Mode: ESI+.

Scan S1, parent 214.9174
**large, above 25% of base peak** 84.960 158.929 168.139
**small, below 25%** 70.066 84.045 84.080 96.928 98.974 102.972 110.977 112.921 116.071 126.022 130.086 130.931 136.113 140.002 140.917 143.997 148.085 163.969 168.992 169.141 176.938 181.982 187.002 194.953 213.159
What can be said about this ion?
Mass differences fit C2H2O3 to 140.917. Elutes at 0.3 min.

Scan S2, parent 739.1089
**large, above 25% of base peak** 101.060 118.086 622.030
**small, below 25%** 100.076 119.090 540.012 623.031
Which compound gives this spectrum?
Low-mass fragments fit 118.086 C5H12NO2+, 101.060 C5H9O2+, 100.076 C5H10NO+. Elutes at 0.4 min.

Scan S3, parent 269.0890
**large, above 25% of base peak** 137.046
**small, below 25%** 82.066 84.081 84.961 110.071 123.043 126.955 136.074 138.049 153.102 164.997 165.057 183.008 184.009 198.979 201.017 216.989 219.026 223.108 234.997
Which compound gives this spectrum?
Likely Inosine, O=c1nc[nH]c2c1ncn2C1OC(CO)C(O)C1O (C10H12N4O5, [M+H]+). A better scan would help confirm this. Elutes at 0.7 min.
Candidates for C10H12N4O5 [M+H]+, with the chance of each: Inosine, O=c1nc[nH]c2c1ncn2C1OC(CO)C(O)C1O, p=0.70 | Allopurinol riboside, OCC1OC(n2ncc3c(O)ncnc32)C(O)C1O, p=0.03 | not listed, p=0.27
Peak assignments: 153.102 C8H13N2O+ | 137.046 C5H5N4O+ | 110.071 C5H8N3+ | 82.066 C5H8N+

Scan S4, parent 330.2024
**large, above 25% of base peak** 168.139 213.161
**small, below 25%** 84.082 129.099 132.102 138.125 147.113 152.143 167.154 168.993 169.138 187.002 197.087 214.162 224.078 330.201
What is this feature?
Low-mass fragments fit 168.139 C10H18NO+, 167.154 C10H19N2+, 147.113 C6H15N2O2+, 132.102 C6H14NO2+. Tentative formulas, best first: C15H28N3O5+ 0.43. Elutes at 0.5 min.

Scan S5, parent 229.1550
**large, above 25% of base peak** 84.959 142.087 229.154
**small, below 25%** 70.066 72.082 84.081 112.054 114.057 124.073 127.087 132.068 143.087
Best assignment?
Tentatively Tmap, CC(C(=O)N1CCCC1C(=O)[O-])[N+](C)(C)C (C11H21N2O3, [M]+). Elutes at 0.5 min.
Candidates for C11H20N2O3 [M]+, with the chance of each: Tmap, CC(C(=O)N1CCCC1C(=O)[O-])[N+](C)(C)C, p=0.60 | not listed, p=0.40
Peak assignments: 229.154 precursor | 142.087 C7H12NO2+ loss of C4H9NO | 132.068 C8H8N2+• | 127.087 C6H11N2O+ | 84.081 C5H10N+ | 70.066 C4H8N+

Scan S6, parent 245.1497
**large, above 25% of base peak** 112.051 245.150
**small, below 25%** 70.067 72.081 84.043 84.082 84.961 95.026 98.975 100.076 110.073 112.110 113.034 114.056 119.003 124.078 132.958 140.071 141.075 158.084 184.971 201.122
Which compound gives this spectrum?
Composition C11H21N2O4+; not identified further. A better scan would help confirm this. Elutes at 0.4 min.

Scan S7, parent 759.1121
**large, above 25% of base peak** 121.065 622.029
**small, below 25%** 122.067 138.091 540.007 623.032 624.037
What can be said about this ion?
Low-mass fragments fit 138.091 C8H12NO+, 121.065 C8H9O+. Elutes at 0.6 min.

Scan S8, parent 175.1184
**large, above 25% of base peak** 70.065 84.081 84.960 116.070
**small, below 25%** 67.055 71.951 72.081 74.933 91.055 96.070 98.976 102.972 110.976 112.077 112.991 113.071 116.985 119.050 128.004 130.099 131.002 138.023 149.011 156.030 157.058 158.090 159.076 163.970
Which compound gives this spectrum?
Composition C6H15N4O2+; not identified further. A better scan would help confirm this. Some main peaks are unassigned, so the spectrum may be mixed. Elutes at 0.3 min.

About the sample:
Organism or sample type: Acinonyx jubatus
Acquired on: maXis
Study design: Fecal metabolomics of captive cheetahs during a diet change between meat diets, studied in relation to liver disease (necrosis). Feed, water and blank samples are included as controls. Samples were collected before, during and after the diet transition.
Time: DAY 4
Method: C18 positive ESI maXis
Material: feces
Treatment: diet change to new meat diet
Health: healthy
Title: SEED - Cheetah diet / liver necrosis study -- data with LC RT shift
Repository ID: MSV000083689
